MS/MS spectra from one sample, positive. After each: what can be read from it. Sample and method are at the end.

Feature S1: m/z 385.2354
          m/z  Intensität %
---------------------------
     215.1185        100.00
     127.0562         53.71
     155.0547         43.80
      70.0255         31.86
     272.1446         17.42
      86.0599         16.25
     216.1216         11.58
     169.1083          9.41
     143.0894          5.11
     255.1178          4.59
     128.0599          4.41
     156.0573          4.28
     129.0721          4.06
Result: Fragments with one fitting formula: 169.1083 C7H13N4O+, 86.0599 C4H8NO+. Retention 148 s.

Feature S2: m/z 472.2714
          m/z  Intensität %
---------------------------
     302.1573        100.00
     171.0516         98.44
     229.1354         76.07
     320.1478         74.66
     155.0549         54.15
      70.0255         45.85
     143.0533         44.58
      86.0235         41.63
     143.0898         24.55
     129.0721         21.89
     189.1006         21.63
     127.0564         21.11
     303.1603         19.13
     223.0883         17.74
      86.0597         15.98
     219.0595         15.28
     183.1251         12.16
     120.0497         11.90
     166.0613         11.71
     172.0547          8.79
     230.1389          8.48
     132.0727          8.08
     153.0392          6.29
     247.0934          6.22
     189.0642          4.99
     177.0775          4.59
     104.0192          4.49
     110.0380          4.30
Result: Fragments with one fitting formula: 86.0597 C4H8NO+, 86.0235 C3H4NO2+. Retention 166 s.

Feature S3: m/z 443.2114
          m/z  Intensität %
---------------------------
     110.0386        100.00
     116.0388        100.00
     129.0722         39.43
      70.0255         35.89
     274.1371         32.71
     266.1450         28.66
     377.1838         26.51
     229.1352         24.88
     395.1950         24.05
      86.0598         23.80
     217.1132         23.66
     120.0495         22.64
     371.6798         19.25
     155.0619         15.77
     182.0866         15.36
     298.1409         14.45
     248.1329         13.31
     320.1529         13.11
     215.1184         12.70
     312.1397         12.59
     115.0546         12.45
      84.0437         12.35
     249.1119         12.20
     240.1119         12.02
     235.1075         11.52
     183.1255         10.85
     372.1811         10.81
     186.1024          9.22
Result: Fragments with one fitting formula: 115.0546 C9H7+, 86.0598 C4H8NO+, 84.0437 C4H6NO+. Retention 155 s.

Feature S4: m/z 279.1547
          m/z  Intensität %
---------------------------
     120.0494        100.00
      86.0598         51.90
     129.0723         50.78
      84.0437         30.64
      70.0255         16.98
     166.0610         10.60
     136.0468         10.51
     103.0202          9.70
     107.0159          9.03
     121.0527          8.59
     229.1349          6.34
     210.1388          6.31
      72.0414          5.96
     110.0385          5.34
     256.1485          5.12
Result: Fragments with one fitting formula: 86.0598 C4H8NO+, 84.0437 C4H6NO+. Often a marker: 84.0437 (glutamate or glutamine fragment); isomers are possible. Retention 155 s.

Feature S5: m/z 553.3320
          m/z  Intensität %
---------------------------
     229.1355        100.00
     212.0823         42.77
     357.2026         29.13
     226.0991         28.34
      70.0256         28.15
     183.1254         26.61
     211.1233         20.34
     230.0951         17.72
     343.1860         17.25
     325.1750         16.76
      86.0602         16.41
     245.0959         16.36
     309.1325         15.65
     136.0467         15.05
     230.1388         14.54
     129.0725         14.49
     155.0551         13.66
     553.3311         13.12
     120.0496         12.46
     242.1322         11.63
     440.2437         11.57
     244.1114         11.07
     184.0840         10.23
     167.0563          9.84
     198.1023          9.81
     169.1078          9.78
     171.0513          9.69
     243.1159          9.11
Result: Fragments with one fitting formula: 169.1078 C7H13N4O+, 86.0602 C4H8NO+. Retention 166 s.

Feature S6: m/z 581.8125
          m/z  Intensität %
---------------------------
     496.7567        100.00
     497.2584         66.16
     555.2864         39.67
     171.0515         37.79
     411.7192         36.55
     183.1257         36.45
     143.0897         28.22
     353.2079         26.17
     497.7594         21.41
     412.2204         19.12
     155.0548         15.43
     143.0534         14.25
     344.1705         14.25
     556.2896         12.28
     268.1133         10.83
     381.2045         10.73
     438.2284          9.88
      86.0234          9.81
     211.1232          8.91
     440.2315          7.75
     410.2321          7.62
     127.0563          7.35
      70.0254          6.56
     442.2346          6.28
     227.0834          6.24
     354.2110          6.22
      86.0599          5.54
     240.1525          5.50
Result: Fragments with one fitting formula: 86.0599 C4H8NO+, 86.0234 C3H4NO2+. Retention 148 s.

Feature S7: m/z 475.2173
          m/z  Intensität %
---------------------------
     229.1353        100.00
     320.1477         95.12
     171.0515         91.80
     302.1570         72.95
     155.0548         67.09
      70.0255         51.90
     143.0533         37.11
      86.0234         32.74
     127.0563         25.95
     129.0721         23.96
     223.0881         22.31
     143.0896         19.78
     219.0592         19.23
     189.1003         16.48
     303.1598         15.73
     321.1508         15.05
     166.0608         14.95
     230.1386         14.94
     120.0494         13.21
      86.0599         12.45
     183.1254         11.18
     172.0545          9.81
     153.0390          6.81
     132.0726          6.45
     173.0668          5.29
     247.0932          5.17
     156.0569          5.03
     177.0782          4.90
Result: Fragments with one fitting formula: 86.0599 C4H8NO+, 86.0234 C3H4NO2+. Retention 165 s.

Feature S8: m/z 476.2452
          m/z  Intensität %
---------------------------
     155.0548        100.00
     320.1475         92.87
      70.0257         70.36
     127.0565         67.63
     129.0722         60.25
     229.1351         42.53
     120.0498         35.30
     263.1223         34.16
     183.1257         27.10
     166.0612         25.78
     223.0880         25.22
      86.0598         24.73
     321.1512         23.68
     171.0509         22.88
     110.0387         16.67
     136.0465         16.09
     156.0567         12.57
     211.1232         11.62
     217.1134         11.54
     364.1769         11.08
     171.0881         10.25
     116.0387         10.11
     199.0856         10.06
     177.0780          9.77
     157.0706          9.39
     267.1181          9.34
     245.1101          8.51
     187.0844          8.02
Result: Fragments with one fitting formula: 86.0598 C4H8NO+. Retention 167 s.

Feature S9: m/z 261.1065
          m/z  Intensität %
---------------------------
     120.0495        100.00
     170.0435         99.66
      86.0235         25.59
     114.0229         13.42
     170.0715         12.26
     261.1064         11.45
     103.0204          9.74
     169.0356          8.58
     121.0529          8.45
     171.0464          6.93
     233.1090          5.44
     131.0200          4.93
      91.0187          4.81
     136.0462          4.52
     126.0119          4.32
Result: Neutral losses: C3H9NO2 to 170.0435. Fragments with one fitting formula: 86.0235 C3H4NO2+. Retention 152 s.

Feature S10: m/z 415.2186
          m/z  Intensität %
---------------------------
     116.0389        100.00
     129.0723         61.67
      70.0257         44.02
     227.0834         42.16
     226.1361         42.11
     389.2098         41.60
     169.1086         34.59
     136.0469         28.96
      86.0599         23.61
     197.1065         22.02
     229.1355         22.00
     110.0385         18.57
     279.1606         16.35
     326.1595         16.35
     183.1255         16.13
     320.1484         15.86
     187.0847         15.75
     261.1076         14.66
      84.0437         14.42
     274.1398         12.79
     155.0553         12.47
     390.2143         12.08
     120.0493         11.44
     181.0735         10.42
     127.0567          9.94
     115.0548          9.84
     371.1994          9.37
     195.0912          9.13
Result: Fragments with one fitting formula: 115.0548 C9H7+, 86.0599 C4H8NO+, 84.0437 C4H6NO+. Retention 147 s.

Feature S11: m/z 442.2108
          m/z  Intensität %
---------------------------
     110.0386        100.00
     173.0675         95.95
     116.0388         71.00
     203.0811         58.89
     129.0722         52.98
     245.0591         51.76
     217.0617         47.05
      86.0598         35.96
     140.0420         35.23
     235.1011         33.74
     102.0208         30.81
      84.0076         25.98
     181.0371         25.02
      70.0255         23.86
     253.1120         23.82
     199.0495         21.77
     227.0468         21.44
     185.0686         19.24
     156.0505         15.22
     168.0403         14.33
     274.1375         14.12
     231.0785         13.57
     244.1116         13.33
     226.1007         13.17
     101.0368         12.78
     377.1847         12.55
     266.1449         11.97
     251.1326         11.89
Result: Fragments with one fitting formula: 168.0403 C6H6N3O3+, 86.0598 C4H8NO+, 84.0076 C3H2NO2+. Retention 152 s.

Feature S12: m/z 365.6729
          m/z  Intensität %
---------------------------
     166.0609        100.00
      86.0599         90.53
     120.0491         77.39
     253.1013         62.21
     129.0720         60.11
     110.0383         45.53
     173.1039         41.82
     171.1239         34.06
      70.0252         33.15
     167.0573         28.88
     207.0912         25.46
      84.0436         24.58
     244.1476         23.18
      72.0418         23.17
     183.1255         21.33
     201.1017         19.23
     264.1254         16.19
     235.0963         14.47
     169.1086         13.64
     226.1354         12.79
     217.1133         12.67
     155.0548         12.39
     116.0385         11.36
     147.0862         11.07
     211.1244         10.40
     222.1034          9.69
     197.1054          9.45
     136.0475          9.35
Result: Fragments with one fitting formula: 86.0599 C4H8NO+, 84.0436 C4H6NO+. Often a marker: 84.0436 (glutamate or glutamine fragment); isomers are possible. Retention 158 s.

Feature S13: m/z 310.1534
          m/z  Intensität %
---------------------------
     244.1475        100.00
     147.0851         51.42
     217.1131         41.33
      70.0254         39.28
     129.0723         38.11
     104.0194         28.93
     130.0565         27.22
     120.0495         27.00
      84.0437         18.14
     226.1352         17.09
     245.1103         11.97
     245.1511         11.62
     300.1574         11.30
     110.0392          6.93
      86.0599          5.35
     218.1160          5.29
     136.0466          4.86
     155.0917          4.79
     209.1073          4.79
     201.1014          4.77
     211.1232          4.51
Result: Fragments with one fitting formula: 86.0599 C4H8NO+, 84.0437 C4H6NO+. Often a marker: 84.0437 (glutamate or glutamine fragment); isomers are possible. Retention 150 s.

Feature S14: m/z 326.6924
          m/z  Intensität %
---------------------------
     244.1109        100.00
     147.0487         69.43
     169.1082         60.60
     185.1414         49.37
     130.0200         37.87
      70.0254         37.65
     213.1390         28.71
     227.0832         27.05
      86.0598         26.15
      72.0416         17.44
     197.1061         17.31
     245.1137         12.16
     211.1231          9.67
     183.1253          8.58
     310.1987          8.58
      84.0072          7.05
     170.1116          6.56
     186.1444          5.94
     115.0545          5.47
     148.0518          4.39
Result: Fragments with one fitting formula: 115.0545 C9H7+, 86.0598 C4H8NO+, 84.0072 C3H2NO2+. Retention 162 s.

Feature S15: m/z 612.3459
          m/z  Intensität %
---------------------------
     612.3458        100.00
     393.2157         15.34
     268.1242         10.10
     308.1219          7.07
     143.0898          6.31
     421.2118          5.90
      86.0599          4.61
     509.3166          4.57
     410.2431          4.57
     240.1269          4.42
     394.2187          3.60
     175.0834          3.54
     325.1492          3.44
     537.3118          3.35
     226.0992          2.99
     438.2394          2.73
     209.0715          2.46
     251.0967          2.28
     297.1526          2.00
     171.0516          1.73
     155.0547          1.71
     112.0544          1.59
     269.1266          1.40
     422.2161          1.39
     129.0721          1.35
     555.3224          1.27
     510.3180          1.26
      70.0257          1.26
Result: Neutral losses: C2H5NO2 to 537.3118. Fragments with one fitting formula: 86.0599 C4H8NO+. Retention 143 s.

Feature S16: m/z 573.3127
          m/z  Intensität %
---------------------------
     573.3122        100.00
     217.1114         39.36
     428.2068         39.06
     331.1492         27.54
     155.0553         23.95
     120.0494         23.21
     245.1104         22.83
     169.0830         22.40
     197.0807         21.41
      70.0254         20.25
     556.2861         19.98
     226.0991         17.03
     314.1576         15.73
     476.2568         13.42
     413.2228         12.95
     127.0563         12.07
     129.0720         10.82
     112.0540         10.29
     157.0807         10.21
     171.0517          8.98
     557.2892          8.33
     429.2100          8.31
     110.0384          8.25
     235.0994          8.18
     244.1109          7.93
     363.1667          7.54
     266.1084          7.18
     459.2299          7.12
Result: Neutral losses: NH3 to 556.2861. Retention 143 s.

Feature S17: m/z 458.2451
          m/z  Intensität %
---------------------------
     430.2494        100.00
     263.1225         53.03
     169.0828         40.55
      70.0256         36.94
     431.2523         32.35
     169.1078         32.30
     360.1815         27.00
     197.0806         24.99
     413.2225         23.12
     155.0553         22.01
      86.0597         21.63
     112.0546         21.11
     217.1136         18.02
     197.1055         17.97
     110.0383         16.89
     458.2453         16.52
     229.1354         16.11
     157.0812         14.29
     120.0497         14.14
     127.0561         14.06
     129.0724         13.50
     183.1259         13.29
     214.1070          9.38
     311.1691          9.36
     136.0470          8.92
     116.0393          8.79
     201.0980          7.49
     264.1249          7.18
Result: Neutral losses: CO to 430.2494, CH3NO to 413.2225. Fragments with one fitting formula: 169.1078 C7H13N4O+, 86.0597 C4H8NO+. Retention 170 s.

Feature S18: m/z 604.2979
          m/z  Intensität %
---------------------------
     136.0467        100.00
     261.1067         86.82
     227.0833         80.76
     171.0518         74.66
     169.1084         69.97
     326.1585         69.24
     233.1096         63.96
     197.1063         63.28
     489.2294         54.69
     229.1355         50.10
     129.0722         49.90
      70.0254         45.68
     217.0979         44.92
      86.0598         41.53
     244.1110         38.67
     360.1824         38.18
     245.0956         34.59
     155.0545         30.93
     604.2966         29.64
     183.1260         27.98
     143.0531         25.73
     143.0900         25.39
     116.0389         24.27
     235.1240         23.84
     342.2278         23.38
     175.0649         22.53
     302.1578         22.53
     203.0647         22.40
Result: Fragments with one fitting formula: 86.0598 C4H8NO+. Retention 153 s.

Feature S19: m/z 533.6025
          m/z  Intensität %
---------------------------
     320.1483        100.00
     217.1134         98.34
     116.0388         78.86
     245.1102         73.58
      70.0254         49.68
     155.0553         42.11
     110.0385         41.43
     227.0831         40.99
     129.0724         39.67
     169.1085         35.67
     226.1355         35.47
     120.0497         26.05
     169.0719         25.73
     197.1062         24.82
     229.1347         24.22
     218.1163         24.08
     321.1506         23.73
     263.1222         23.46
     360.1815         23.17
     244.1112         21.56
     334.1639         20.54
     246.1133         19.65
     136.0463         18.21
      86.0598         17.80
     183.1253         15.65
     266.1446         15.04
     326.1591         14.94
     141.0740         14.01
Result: Fragments with one fitting formula: 86.0598 C4H8NO+. Retention 167 s.

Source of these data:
Organism: Paenibacillus
Instrument: impact HD
Time: 48 h
Medium: BHI
Material: bacterial culture extract
Dataset: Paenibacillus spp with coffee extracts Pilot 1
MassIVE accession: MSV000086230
